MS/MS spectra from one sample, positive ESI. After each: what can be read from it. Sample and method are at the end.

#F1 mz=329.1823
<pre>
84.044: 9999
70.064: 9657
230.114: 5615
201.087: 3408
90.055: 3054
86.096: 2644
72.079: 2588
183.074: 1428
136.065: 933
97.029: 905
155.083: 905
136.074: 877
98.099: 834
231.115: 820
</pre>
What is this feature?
[M+H]+ of C14H24N4O5; a weak lead is Val-Pro-Asn, CC(C)C(N)C(=O)N1CCCC1C(=O)NC(CC(N)=O)C(=O)O or something close to it. Estimated probability 0.51. Observed at 1.8 min.
Assigned peaks: m/z 230.114 C9H16N3O4+ (loss of C5H9NO); m/z 201.087 C8H13N2O4+ (loss of C6H12N2O); m/z 97.029 C5H5O2+; m/z 90.055 C3H8NO2+; m/z 86.096 C5H12N+; m/z 84.044 C4H6NO+; m/z 70.064 C4H8N+
Structure candidates for C14H24N4O5 [M+H]+, most likely first: Val-Pro-Asn, CC(C)C(N)C(=O)N1CCCC1C(=O)NC(CC(N)=O)C(=O)O (0.31); something else (0.69)

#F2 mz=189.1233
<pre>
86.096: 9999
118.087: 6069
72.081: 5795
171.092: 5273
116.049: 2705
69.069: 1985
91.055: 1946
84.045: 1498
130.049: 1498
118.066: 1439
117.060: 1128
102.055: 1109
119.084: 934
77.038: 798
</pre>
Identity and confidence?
Likely formula C8H16N2O3 ([M+H]+, ion C8H17N2O3+). A better scan would help confirm this. Estimated probability 0.78. Observed at 1.9 min.
Assigned peaks: m/z 118.087 C5H12NO2+ (loss of C3H5NO); m/z 118.066 C8H8N+ (loss of H9NO3); m/z 102.055 C4H8NO2+ (loss of C4H9NO); m/z 91.055 C7H7+ (loss of CH10N2O3); m/z 86.096 C5H12N+ (loss of C3H5NO3); m/z 84.045 C4H6NO+ (loss of C4H11NO2); m/z 77.038 C6H5+ (loss of C2H12N2O3); m/z 72.081 C4H10N+ (loss of C4H7NO3)
Structure candidates for C8H16N2O3 [M+H]+, most likely first: Ala-Val, CC(N)C(=O)NC(C(=O)O)C(C)C (0.12); Val-L-Ala, CC(NC(=O)C(N)C(C)C)C(=O)O (0.06); something else (0.82)

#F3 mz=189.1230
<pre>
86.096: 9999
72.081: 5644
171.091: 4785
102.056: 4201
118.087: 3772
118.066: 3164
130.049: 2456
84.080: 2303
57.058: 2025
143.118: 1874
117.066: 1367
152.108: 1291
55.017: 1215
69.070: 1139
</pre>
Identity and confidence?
Likely formula C8H16N2O3 ([M+H]+, ion C8H17N2O3+). Estimated probability 0.89. Observed at 1.9 min.
Assigned peaks: m/z 143.118 C7H15N2O+ (loss of CH2O2); m/z 130.049 C5H8NO3+ (loss of C3H9N); m/z 118.087 C5H12NO2+ (loss of C3H5NO); m/z 118.066 C8H8N+ (loss of H9NO3); m/z 117.066 C4H9N2O2+ (loss of C4H8O); m/z 86.096 C5H12N+ (loss of C3H5NO3); m/z 84.080 C5H10N+ (loss of C3H7NO3); m/z 72.081 C4H10N+ (loss of C4H7NO3); m/z 69.070 C5H9+ (loss of C3H8N2O3); m/z 55.017 C3H3O+ (loss of C5H14N2O2)

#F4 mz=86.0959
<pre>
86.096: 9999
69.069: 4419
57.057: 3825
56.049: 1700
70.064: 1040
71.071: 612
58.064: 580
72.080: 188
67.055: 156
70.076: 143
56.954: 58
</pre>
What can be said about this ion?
Composition C5H12N+; not identified further. A better scan would help confirm this. Estimated probability 0.98. Observed at 1.9 min.
Assigned peaks: m/z 86.096 precursor; m/z 72.080 C4H10N+ (loss of CH2); m/z 69.069 C5H9+ (loss of NH3); m/z 56.049 C3H6N+ (loss of C2H6)

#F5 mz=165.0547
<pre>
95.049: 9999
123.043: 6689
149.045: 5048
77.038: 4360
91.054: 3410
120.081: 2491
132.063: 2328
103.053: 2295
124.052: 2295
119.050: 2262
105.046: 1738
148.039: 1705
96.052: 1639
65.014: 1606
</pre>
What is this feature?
Precursor loses C2H2O to 123.043, CH2O2 to 119.050, C2H2O3 to 91.054. Low-mass fragments fit 95.049 C6H7O+, 91.054 C7H7+. Often a marker: 91.054 (benzyl or tropylium); isomers are possible. Observed at 1.9 min.

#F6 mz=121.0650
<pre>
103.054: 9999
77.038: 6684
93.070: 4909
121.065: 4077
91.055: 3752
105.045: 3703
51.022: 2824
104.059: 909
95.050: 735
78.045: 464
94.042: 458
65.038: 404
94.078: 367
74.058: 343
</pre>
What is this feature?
Composition C8H9O+; not identified further. A better scan would help confirm this. Estimated probability 0.98. Observed at 1.9 min.
Assigned peaks: m/z 121.065 precursor; m/z 103.054 C8H7+ (loss of H2O); m/z 93.070 C7H9+ (loss of CO); m/z 91.055 C7H7+ (loss of CH2O); m/z 77.038 C6H5+ (loss of C2H4O); m/z 65.038 C5H5+ (loss of C3H4O); m/z 51.022 C4H3+ (loss of C4H6O)

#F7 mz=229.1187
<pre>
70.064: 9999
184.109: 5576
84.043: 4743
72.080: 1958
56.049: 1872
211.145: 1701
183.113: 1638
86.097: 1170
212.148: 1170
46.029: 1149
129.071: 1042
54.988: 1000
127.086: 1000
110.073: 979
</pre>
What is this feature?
Composition C10H17N2O4+; not identified further. Class: Carboxylic acids and derivatives. A better scan would help confirm this. Estimated probability 0.98. Observed at 1.9 min.
Assigned peaks: m/z 183.113 C9H15N2O2+ (loss of CH2O2); m/z 127.086 C6H11N2O+ (loss of C4H6O3); m/z 86.097 C5H12N+ (loss of C5H5NO4); m/z 72.080 C4H10N+ (loss of C6H7NO4); m/z 70.064 C4H8N+ (loss of C6H9NO4); m/z 56.049 C3H6N+ (loss of C7H11NO4); m/z 46.029 CH4NO+ (loss of C9H13NO3)
Structure candidates, most likely first: Pyroglutamylvaline, CC(C)C(NC(=O)C1CCC(=O)N1)C(=O)O as [M+H]+ (0.15); H-glu-val-oh, CC(C)C(NC(=O)C(N)CCC(=O)O)C(=O)O as [M+H-H2O]+ (0.06); something else (0.79)

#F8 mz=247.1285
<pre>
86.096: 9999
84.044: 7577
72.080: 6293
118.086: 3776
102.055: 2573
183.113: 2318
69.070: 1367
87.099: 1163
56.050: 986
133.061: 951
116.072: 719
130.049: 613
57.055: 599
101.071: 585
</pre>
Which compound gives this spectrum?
[M+H]+ of C10H18N2O5; a weak lead is H-glu-val-oh, CC(C)C(NC(=O)C(N)CCC(=O)O)C(=O)O or something close to it. Class: Carboxylic acids and derivatives. Estimated probability 0.51. Observed at 1.9 min.
Assigned peaks: m/z 183.113 C9H15N2O2+ (loss of CH2O2 + H2O); m/z 133.061 C4H9N2O3+ (loss of C6H10O2); m/z 130.049 C5H8NO3+ (loss of C5H11NO2); m/z 118.086 C5H12NO2+ (loss of C5H7NO3); m/z 102.055 C4H8NO2+ (loss of C6H11NO3); m/z 101.071 C4H9N2O+ (loss of C6H10O4); m/z 86.096 C5H12N+ (loss of C5H7NO5); m/z 84.044 C4H6NO+ (loss of C6H13NO4); m/z 72.080 C4H10N+ (loss of C6H9NO5); m/z 69.070 C5H9+ (loss of C5H10N2O5); m/z 56.050 C3H6N+ (loss of C7H13NO5)
Structure candidates for C10H18N2O5 [M+H]+, most likely first: H-glu-val-oh, CC(C)C(NC(=O)C(N)CCC(=O)O)C(=O)O (0.42); gamma-glutamylvaline, CC(C)C(NC(=O)CCC(N)C(=O)O)C(=O)O (0.05); something else (0.53)

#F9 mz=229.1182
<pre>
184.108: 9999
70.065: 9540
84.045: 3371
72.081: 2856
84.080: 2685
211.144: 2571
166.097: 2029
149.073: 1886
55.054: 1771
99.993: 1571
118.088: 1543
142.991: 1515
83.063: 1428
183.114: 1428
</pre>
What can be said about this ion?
Composition C10H17N2O4+; not identified further. A better scan would help confirm this. Observed at 1.9 min.

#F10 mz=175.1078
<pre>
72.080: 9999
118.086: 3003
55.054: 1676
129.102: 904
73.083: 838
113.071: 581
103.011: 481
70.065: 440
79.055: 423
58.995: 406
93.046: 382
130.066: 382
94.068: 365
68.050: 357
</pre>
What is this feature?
[M+H]+ of C7H14N2O3; a weak lead is Gly-Val, CC(C)C(NC(=O)CN)C(=O)O or something close to it. Class: Carboxylic acids and derivatives. Estimated probability 0.55. Observed at 1.9 min.
Assigned peaks: m/z 129.102 C6H13N2O+ (loss of CH2O2); m/z 118.086 C5H12NO2+ (loss of C2H3NO); m/z 113.071 C5H9N2O+ (loss of C2H6O2); m/z 72.080 C4H10N+ (loss of C3H5NO3); m/z 70.065 C4H8N+ (loss of C3H7NO3); m/z 55.054 C4H7+ (loss of C3H8N2O3)
Structure candidates for C7H14N2O3 [M+H]+, most likely first: Gly-Val, CC(C)C(NC(=O)CN)C(=O)O (0.55); Glycylnorvaline, CCCC(NC(=O)CN)C(=O)O (0.04); something else (0.41)

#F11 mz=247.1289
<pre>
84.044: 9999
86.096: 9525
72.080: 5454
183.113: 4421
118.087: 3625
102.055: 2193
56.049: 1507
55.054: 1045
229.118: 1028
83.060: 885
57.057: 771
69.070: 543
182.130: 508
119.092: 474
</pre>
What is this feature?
[M+H]+ of C10H18N2O5; a weak lead is H-glu-val-oh, CC(C)C(NC(=O)C(N)CCC(=O)O)C(=O)O or something close to it. Class: Carboxylic acids and derivatives. Estimated probability 0.51. Observed at 1.9 min.
Assigned peaks: m/z 229.118 C10H17N2O4+ (loss of H2O); m/z 183.113 C9H15N2O2+ (loss of CH2O2 + H2O); m/z 118.087 C5H12NO2+ (loss of C5H7NO3); m/z 102.055 C4H8NO2+ (loss of C6H11NO3); m/z 86.096 C5H12N+ (loss of C5H7NO5); m/z 84.044 C4H6NO+ (loss of C6H13NO4); m/z 83.060 C4H7N2+ (loss of C6H12O5); m/z 72.080 C4H10N+ (loss of C6H9NO5); m/z 69.070 C5H9+ (loss of C5H10N2O5); m/z 56.049 C3H6N+ (loss of C7H13NO5); m/z 55.054 C4H7+ (loss of C6H12N2O5)
Structure candidates for C10H18N2O5 [M+H]+, most likely first: H-glu-val-oh, CC(C)C(NC(=O)C(N)CCC(=O)O)C(=O)O (0.42); gamma-glutamylvaline, CC(C)C(NC(=O)CCC(N)C(=O)O)C(=O)O (0.05); something else (0.53)

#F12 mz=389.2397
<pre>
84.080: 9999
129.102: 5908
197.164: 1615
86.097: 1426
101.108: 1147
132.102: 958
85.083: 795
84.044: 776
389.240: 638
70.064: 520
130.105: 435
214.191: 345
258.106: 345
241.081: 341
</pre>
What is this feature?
[M+H]+ of C17H32N4O6; a weak lead is Lys-Ile-Glu, CCC(C)C(NC(=O)C(N)CCCCN)C(=O)NC(CCC(=O)O)C(=O)O or something close to it. Class: Polypeptides. Estimated probability 0.51. Observed at 1.9 min.
Assigned peaks: m/z 389.240 precursor; m/z 132.102 C6H14NO2+; m/z 129.102 C6H13N2O+; m/z 101.108 C5H13N2+; m/z 86.097 C5H12N+; m/z 84.080 C5H10N+; m/z 84.044 C4H6NO+; m/z 70.064 C4H8N+
Structure candidates for C17H32N4O6 [M+H]+, most likely first: Lys-Ile-Glu, CCC(C)C(NC(=O)C(N)CCCCN)C(=O)NC(CCC(=O)O)C(=O)O (0.29); Lys-Leu-Glu, CC(C)CC(NC(=O)C(N)CCCCN)C(=O)NC(CCC(=O)O)C(=O)O (0.09); something else (0.62)

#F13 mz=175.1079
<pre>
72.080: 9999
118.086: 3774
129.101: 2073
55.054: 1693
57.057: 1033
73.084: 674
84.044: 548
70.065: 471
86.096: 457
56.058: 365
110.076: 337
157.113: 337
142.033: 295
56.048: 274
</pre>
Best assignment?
[M+H]+ of C7H14N2O3; a weak lead is Gly-Val, CC(C)C(NC(=O)CN)C(=O)O or something close to it. Class: Carboxylic acids and derivatives. Estimated probability 0.54. Observed at 1.9 min.
Assigned peaks: m/z 129.101 C6H13N2O+ (loss of CH2O2); m/z 118.086 C5H12NO2+ (loss of C2H3NO); m/z 86.096 C5H12N+ (loss of C2H3NO3); m/z 84.044 C4H6NO+ (loss of C3H9NO2); m/z 72.080 C4H10N+ (loss of C3H5NO3); m/z 70.065 C4H8N+ (loss of C3H7NO3); m/z 55.054 C4H7+ (loss of C3H8N2O3)
Structure candidates for C7H14N2O3 [M+H]+, most likely first: Gly-Val, CC(C)C(NC(=O)CN)C(=O)O (0.54); Glycylnorvaline, CCCC(NC(=O)CN)C(=O)O (0.04); something else (0.42)

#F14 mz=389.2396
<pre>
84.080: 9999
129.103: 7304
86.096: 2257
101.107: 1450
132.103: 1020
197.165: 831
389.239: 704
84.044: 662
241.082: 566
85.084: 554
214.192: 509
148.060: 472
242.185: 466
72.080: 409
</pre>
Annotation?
[M+H]+ of C17H32N4O6; a weak lead is Lys-Ile-Glu, CCC(C)C(NC(=O)C(N)CCCCN)C(=O)NC(CCC(=O)O)C(=O)O or something close to it. Class: Polypeptides. Estimated probability 0.51. Observed at 1.9 min.
Assigned peaks: m/z 389.239 precursor; m/z 214.192 C11H24N3O+ (loss of C6H9NO5); m/z 197.165 C11H21N2O+ (loss of C6H12N2O5); m/z 148.060 C5H10NO4+; m/z 129.103 C6H13N2O+; m/z 101.107 C5H13N2+; m/z 86.096 C5H12N+; m/z 84.080 C5H10N+; m/z 84.044 C4H6NO+; m/z 72.080 C4H10N+
Structure candidates for C17H32N4O6 [M+H]+, most likely first: Lys-Ile-Glu, CCC(C)C(NC(=O)C(N)CCCCN)C(=O)NC(CCC(=O)O)C(=O)O (0.29); Lys-Leu-Glu, CC(C)CC(NC(=O)C(N)CCCCN)C(=O)NC(CCC(=O)O)C(=O)O (0.09); something else (0.62)

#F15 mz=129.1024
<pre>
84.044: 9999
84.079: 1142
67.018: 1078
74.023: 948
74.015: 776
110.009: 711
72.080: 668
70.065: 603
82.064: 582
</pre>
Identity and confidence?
Likely formula C6H12N2O ([M+H]+, ion C6H13N2O+). Estimated probability 0.84. Observed at 2.0 min.
Assigned peaks: m/z 84.044 C4H6NO+ (loss of C2H7N); m/z 82.064 C5H8N+ (loss of CH5NO); m/z 70.065 C4H8N+ (loss of C2H5NO); m/z 67.018 C4H3O+ (loss of C2H10N2)

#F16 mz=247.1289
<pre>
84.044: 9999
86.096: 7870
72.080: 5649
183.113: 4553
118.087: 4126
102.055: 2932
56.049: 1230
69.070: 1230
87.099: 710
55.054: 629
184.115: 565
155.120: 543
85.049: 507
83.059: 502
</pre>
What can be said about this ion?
[M+H]+ of C10H18N2O5; a weak lead is H-glu-val-oh, CC(C)C(NC(=O)C(N)CCC(=O)O)C(=O)O or something close to it. Class: Carboxylic acids and derivatives. Estimated probability 0.51. Observed at 2.0 min.
Assigned peaks: m/z 183.113 C9H15N2O2+ (loss of CH2O2 + H2O); m/z 118.087 C5H12NO2+ (loss of C5H7NO3); m/z 102.055 C4H8NO2+ (loss of C6H11NO3); m/z 86.096 C5H12N+ (loss of C5H7NO5); m/z 84.044 C4H6NO+ (loss of C6H13NO4); m/z 72.080 C4H10N+ (loss of C6H9NO5); m/z 69.070 C5H9+ (loss of C5H10N2O5); m/z 56.049 C3H6N+ (loss of C7H13NO5); m/z 55.054 C4H7+ (loss of C6H12N2O5)
Structure candidates for C10H18N2O5 [M+H]+, most likely first: H-glu-val-oh, CC(C)C(NC(=O)C(N)CCC(=O)O)C(=O)O (0.42); gamma-glutamylvaline, CC(C)C(NC(=O)CCC(N)C(=O)O)C(=O)O (0.05); something else (0.53)

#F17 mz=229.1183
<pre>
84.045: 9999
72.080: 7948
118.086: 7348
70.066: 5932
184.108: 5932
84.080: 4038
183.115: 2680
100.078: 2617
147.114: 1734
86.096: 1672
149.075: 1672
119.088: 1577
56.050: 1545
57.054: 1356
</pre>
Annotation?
[M+H]+ of C10H16N2O4; a weak lead is Pyroglutamylvaline, CC(C)C(NC(=O)C1CCC(=O)N1)C(=O)O or something close to it. Class: Carboxylic acids and derivatives. A better scan would help confirm this. Estimated probability 0.54. Observed at 2.0 min.
Assigned peaks: m/z 118.086 C5H12NO2+ (loss of C5H5NO2); m/z 86.096 C5H12N+ (loss of C5H5NO4); m/z 84.080 C5H10N+ (loss of C5H7NO4); m/z 84.045 C4H6NO+ (loss of C6H11NO3); m/z 72.080 C4H10N+ (loss of C6H7NO4); m/z 70.066 C4H8N+ (loss of C6H9NO4); m/z 56.050 C3H6N+ (loss of C7H11NO4)
Structure candidates for C10H16N2O4 [M+H]+, most likely first: Pyroglutamylvaline, CC(C)C(NC(=O)C1CCC(=O)N1)C(=O)O (0.38); something else (0.62)

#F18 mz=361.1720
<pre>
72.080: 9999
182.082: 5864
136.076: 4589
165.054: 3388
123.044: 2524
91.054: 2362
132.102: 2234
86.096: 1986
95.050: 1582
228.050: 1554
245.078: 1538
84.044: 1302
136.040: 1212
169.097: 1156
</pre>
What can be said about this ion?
[M+H]+ of C14H24N4O7; a weak lead is Val-Asn-Glu, CC(C)C(N)C(=O)NC(CC(N)=O)C(=O)NC(CCC(=O)O)C(=O)O or something close to it. Estimated probability 0.52. Observed at 2.0 min.
Assigned peaks: m/z 245.078 C9H13N2O6+ (loss of C5H12N2O); m/z 228.050 C9H10NO6+ (loss of C5H15N3O); m/z 182.082 C9H12NO3+ (loss of C5H13N3O4); m/z 169.097 C8H13N2O2+ (loss of C6H12N2O5); m/z 165.054 C9H9O3+ (loss of C5H16N4O4); m/z 136.076 C8H10NO+; m/z 136.040 C7H6NO2+; m/z 132.102 C6H14NO2+; m/z 123.044 C7H7O2+; m/z 95.050 C6H7O+; m/z 91.054 C7H7+; m/z 86.096 C5H12N+; m/z 84.044 C4H6NO+; m/z 72.080 C4H10N+
Structure candidates for C14H24N4O7 [M+H]+, most likely first: Val-Asn-Glu, CC(C)C(N)C(=O)NC(CC(N)=O)C(=O)NC(CCC(=O)O)C(=O)O (0.42); something else (0.58)

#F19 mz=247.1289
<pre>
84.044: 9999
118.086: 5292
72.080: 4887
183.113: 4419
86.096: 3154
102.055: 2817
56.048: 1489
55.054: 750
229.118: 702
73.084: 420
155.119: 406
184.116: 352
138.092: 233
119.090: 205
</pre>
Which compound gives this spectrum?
[M+H]+ of C10H18N2O5; a weak lead is H-glu-val-oh, CC(C)C(NC(=O)C(N)CCC(=O)O)C(=O)O or something close to it. Class: Carboxylic acids and derivatives. Estimated probability 0.65. Observed at 2.0 min.
Assigned peaks: m/z 229.118 C10H17N2O4+ (loss of H2O); m/z 183.113 C9H15N2O2+ (loss of CH2O2 + H2O); m/z 155.119 C8H15N2O+ (loss of C2H4O4); m/z 118.086 C5H12NO2+ (loss of C5H7NO3); m/z 102.055 C4H8NO2+ (loss of C6H11NO3); m/z 86.096 C5H12N+ (loss of C5H7NO5); m/z 84.044 C4H6NO+ (loss of C6H13NO4); m/z 72.080 C4H10N+ (loss of C6H9NO5); m/z 55.054 C4H7+ (loss of C6H12N2O5)
Structure candidates for C10H18N2O5 [M+H]+, most likely first: H-glu-val-oh, CC(C)C(NC(=O)C(N)CCC(=O)O)C(=O)O (0.65); gamma-glutamylvaline, CC(C)C(NC(=O)CCC(N)C(=O)O)C(=O)O (0.04); something else (0.31)

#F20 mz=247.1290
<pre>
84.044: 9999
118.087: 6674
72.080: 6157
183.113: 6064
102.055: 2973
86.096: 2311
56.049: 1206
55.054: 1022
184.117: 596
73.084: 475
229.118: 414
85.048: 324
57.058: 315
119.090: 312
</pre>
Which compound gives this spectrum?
[M+H]+ of C10H18N2O5; a weak lead is H-glu-val-oh, CC(C)C(NC(=O)C(N)CCC(=O)O)C(=O)O or something close to it. Class: Carboxylic acids and derivatives. Estimated probability 0.64. Observed at 2.0 min.
Assigned peaks: m/z 229.118 C10H17N2O4+ (loss of H2O); m/z 183.113 C9H15N2O2+ (loss of CH2O2 + H2O); m/z 118.087 C5H12NO2+ (loss of C5H7NO3); m/z 102.055 C4H8NO2+ (loss of C6H11NO3); m/z 86.096 C5H12N+ (loss of C5H7NO5); m/z 84.044 C4H6NO+ (loss of C6H13NO4); m/z 72.080 C4H10N+ (loss of C6H9NO5); m/z 56.049 C3H6N+ (loss of C7H13NO5); m/z 55.054 C4H7+ (loss of C6H12N2O5)
Structure candidates for C10H18N2O5 [M+H]+, most likely first: H-glu-val-oh, CC(C)C(NC(=O)C(N)CCC(=O)O)C(=O)O (0.64); gamma-glutamylvaline, CC(C)C(NC(=O)CCC(N)C(=O)O)C(=O)O (0.04); something else (0.32)

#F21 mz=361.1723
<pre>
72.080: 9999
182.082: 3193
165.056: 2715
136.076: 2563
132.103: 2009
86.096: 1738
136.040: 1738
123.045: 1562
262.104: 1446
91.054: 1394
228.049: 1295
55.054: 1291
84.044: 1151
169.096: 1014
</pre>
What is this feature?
[M+H]+ of C14H24N4O7; a weak lead is Val-Asn-Glu, CC(C)C(N)C(=O)NC(CC(N)=O)C(=O)NC(CCC(=O)O)C(=O)O or something close to it. Estimated probability 0.52. Observed at 2.0 min.
Assigned peaks: m/z 262.104 C9H16N3O6+ (loss of C5H9NO); m/z 228.049 C7H8N4O5+•; m/z 182.082 C9H12NO3+ (loss of C5H13N3O4); m/z 169.096 C8H13N2O2+ (loss of C6H12N2O5); m/z 165.056 C9H9O3+ (loss of C5H16N4O4); m/z 136.076 C8H10NO+; m/z 136.040 C7H6NO2+; m/z 132.103 C6H14NO2+; m/z 123.045 C7H7O2+; m/z 91.054 C7H7+; m/z 86.096 C5H12N+; m/z 84.044 C4H6NO+; m/z 72.080 C4H10N+; m/z 55.054 C4H7+
Structure candidates for C14H24N4O7 [M+H]+, most likely first: Val-Asn-Glu, CC(C)C(N)C(=O)NC(CC(N)=O)C(=O)NC(CCC(=O)O)C(=O)O (0.42); something else (0.58)

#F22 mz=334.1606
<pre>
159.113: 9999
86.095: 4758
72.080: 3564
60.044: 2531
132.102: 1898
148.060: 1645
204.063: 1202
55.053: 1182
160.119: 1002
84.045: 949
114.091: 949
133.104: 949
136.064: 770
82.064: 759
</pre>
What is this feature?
Likely formula C13H23N3O7 ([M+H]+, ion C13H24N3O7+). A better scan would help confirm this. Estimated probability 0.93. Observed at 2.1 min.
Assigned peaks: m/z 159.113 C7H15N2O2+ (loss of C6H9NO5); m/z 148.060 C5H10NO4+ (loss of C8H14N2O3); m/z 132.102 C6H14NO2+; m/z 114.091 C6H12NO+; m/z 84.045 C4H6NO+; m/z 72.080 C4H10N+; m/z 60.044 C2H6NO+
Structure candidates for C13H23N3O7 [M+H]+, most likely first: Ser-Val-Glu, CC(C)C(NC(=O)C(N)CO)C(=O)NC(CCC(=O)O)C(=O)O (0.47); something else (0.53)

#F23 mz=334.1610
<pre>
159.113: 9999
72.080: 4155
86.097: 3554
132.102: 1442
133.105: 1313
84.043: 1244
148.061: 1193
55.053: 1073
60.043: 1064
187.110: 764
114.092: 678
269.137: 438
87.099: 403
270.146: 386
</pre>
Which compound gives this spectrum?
[M+H]+ of C13H23N3O7; a weak lead is Ser-Val-Glu, CC(C)C(NC(=O)C(N)CO)C(=O)NC(CCC(=O)O)C(=O)O or something close to it. Class: Polypeptides. Estimated probability 0.51. Observed at 2.1 min.
Assigned peaks: m/z 159.113 C7H15N2O2+ (loss of C6H9NO5); m/z 148.061 C5H10NO4+ (loss of C8H14N2O3); m/z 132.102 C6H14NO2+; m/z 114.092 C6H12NO+; m/z 86.097 C5H12N+; m/z 72.080 C4H10N+
Structure candidates for C13H23N3O7 [M+H]+, most likely first: Ser-Val-Glu, CC(C)C(NC(=O)C(N)CO)C(=O)NC(CCC(=O)O)C(=O)O (0.51); something else (0.49)

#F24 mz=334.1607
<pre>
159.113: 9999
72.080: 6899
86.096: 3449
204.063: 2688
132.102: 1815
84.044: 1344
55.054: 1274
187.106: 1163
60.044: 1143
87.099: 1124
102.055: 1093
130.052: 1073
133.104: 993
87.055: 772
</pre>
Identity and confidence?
[M+H]+ of C13H23N3O7; a weak lead is Ser-Val-Glu, CC(C)C(NC(=O)C(N)CO)C(=O)NC(CCC(=O)O)C(=O)O or something close to it. Class: Polypeptides. Estimated probability 0.51. Observed at 2.1 min.
Assigned peaks: m/z 159.113 C7H15N2O2+ (loss of C6H9NO5); m/z 132.102 C6H14NO2+; m/z 102.055 C4H8NO2+; m/z 87.055 C3H7N2O+; m/z 86.096 C5H12N+; m/z 84.044 C4H6NO+; m/z 72.080 C4H10N+; m/z 60.044 C2H6NO+; m/z 55.054 C4H7+
Structure candidates for C13H23N3O7 [M+H]+, most likely first: Ser-Val-Glu, CC(C)C(NC(=O)C(N)CO)C(=O)NC(CCC(=O)O)C(=O)O (0.51); something else (0.49)

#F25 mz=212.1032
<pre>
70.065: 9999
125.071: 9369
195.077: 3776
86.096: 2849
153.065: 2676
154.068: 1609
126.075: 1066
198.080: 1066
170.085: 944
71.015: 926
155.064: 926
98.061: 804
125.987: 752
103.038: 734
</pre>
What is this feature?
Likely formula C9H13N3O3 ([M+H]+, ion C9H14N3O3+). Class: Carboxylic acids and derivatives. A better scan would help confirm this. Estimated probability 0.91. Observed at 2.1 min.
Assigned peaks: m/z 195.077 C9H11N2O3+ (loss of NH3); m/z 125.071 C6H9N2O+ (loss of C3H5NO2); m/z 98.061 C5H8NO+ (loss of C4H6N2O2); m/z 86.096 C5H12N+ (loss of C4H2N2O3); m/z 70.065 C4H8N+ (loss of C5H6N2O3)
Structure candidates for C9H13N3O3 [M+H]+, most likely first: NC(=O)CC1NC(=O)C2CCCN2C1=O (in silico) (0.10); something else (0.90)

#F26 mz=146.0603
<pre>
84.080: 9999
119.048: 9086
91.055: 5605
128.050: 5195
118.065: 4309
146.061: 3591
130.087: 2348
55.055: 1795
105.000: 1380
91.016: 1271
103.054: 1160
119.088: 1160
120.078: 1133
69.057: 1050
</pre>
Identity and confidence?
Composition C9H8NO+; not identified further. A better scan would help confirm this. Estimated probability 0.98. Observed at 2.1 min.
Assigned peaks: m/z 146.061 precursor; m/z 128.050 C9H6N+ (loss of H2O); m/z 119.048 C8H7O+ (loss of HCN); m/z 118.065 C8H8N+ (loss of CO); m/z 103.054 C8H7+ (loss of HNCO); m/z 91.055 C7H7+ (loss of C2HNO)

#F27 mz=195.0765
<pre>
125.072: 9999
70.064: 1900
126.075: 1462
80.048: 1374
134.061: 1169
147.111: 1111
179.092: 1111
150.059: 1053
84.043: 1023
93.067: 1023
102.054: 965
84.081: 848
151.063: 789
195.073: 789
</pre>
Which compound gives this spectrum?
Composition C9H11N2O3+; not identified further. A better scan would help confirm this. Observed at 2.1 min.

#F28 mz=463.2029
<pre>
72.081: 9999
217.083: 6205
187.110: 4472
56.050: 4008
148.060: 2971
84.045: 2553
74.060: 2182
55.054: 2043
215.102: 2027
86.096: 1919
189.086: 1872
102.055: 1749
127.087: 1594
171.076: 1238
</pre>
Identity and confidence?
Likely formula C18H30N4O10 ([M+H]+, ion C18H31N4O10+). Class: Polypeptides. Estimated probability 0.88. Observed at 2.1 min.
Assigned peaks: m/z 215.102 C9H15N2O4+; m/z 187.110 C11H13N3+•; m/z 171.076 C7H11N2O3+; m/z 148.060 C5H10NO4+; m/z 127.087 C6H11N2O+; m/z 102.055 C4H8NO2+; m/z 86.096 C5H12N+; m/z 84.045 C4H6NO+; m/z 74.060 C3H8NO+; m/z 72.081 C4H10N+; m/z 56.050 C3H6N+; m/z 55.054 C4H7+

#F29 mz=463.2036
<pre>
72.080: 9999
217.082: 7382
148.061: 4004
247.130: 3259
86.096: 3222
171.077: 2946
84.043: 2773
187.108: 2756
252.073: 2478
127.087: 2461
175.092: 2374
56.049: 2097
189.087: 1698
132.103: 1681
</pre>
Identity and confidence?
Ion formula probably C18H31N4O10+. Estimated probability 0.59. Observed at 2.1 min.
Assigned peaks: m/z 217.082 C8H13N2O5+; m/z 189.087 C7H13N2O4+; m/z 187.108 C8H15N2O3+; m/z 171.077 C7H11N2O3+; m/z 148.061 C5H10NO4+; m/z 132.103 C6H14NO2+; m/z 127.087 C6H11N2O+; m/z 86.096 C5H12N+; m/z 56.049 C3H6N+
Structure candidates for C18H30N4O10 [M+H]+, most likely first: CC(C)C(C(=O)O)N(C)C(=O)C(CC(=O)O)NC(=O)C(CO)NC(=O)C(N)CCC(=O)O (0.06); CC(C)C(NC(=O)C(CCC(=O)O)NC(=O)C(N)CO)C(=O)NC(CCC(=O)O)C(=O)O (in silico) (0.04); something else (0.90)

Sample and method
Organism: Pseudomonas aeruginosa
MS platform: timsTOF Pro
Medium: LB medium
Strain: isolate ZG8038581181
Extract: methanol
Method: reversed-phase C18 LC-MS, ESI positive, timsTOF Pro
Material: bacterial cell pellet
Time: grown to OD600 about 2
Title: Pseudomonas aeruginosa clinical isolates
Keywords: Pseudomonas aeruginosa
Accession: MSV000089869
